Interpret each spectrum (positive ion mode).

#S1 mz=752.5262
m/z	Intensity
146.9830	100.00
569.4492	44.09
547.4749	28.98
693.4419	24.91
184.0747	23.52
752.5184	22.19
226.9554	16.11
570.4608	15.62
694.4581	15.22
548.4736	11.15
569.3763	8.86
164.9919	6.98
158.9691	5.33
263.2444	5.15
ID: Likely the lipid PC 34:5 (C42H74NO8P, [M+H]+). A better scan would help confirm this. Observed at 712 s.
Fragment ions: 752.5184: C42H75NO8P+ precursor | 693.4419: C39H66O8P+ loss of C3H9N | 547.4749: C35H63O4+ | 158.9691: CH4O7P+ | 146.9830: C4H4O4P+

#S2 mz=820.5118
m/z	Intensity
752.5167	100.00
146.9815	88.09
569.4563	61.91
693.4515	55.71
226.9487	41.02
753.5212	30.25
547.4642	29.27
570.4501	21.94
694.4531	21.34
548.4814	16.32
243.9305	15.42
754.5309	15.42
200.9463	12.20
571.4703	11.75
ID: Tentative composition C42H81KNNaO8P+. This ion alone may not settle the call. Observed at 718 s.
Fragment ions: 146.9815: C2H5NaO4P+

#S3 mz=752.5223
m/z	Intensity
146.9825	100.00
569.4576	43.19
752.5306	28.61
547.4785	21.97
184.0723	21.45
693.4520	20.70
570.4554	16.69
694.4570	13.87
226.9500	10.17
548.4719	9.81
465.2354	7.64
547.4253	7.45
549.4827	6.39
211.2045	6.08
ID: Likely the lipid PC 34:5 (C42H74NO8P, [M+H]+). A better scan would help confirm this. Observed at 710 s.
Fragment ions: 693.4520: C39H66O8P+ loss of C3H9N | 547.4253: C34H60O3P+ | 211.2045: C14H27O+ | 184.0723: C5H15NO4P+ | 146.9825: C4H4O4P+

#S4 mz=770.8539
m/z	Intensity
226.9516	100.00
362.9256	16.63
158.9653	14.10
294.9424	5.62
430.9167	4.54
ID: Probably not a sample metabolite as such: salt cluster ion, C11H7O18F6Na10+. Observed at 700 s.

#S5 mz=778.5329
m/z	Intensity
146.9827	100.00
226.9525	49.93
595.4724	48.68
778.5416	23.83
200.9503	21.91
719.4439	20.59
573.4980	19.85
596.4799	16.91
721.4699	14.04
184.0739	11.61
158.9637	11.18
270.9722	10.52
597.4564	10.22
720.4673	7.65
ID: A weak lead: PC 34:3, C42H78NO8P, [M+Na]+. Observed at 720 s.
Fragment ions: 778.5416: C42H78NNaO8P+ precursor | 721.4699: C39H71NaO8P+ loss of C3H7N

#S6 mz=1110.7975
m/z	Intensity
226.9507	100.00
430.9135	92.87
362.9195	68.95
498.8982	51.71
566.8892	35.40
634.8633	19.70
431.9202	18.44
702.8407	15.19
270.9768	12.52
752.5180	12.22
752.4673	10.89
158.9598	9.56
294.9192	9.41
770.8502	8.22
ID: Probably not a sample metabolite as such: salt cluster ion, C16H12O28F6Na15+. A better scan would help confirm this. Observed at 703 s.

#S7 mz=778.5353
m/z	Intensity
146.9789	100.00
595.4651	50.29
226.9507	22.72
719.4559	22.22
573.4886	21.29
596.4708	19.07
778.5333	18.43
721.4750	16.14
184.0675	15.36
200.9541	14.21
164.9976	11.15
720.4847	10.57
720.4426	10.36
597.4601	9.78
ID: Tentative composition C44H77NO8P+. Observed at 718 s.

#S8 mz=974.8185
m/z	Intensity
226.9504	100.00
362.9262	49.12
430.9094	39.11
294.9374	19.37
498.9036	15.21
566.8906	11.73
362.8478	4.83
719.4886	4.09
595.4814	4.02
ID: Probably not a sample metabolite as such: salt cluster ion, C14H14O28Na15+. Observed at 717 s.

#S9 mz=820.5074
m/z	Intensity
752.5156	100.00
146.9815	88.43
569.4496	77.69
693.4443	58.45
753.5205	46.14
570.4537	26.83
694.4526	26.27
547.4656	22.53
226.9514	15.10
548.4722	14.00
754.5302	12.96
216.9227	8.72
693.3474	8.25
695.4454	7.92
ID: Tentative composition C43H76NNaO10P+. This ion alone may not settle the call. Observed at 730 s.
Fragment ions: 146.9815: C2H5NaO4P+

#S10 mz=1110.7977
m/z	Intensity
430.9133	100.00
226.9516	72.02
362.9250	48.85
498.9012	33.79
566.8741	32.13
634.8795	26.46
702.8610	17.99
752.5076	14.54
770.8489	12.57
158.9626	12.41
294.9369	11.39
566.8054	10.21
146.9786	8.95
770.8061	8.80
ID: Probably not a sample metabolite as such: salt cluster ion, C16H12O28F6Na15+. Observed at 708 s.

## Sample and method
Source given for the study: animalia
Acquired on: maXis
Preparation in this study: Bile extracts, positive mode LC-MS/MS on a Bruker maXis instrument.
Method: positive mode LC-MS/MS, maXis
Material: bile
Project: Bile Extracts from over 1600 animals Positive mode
Tags: Bile Acids, Animals, Bile Salts
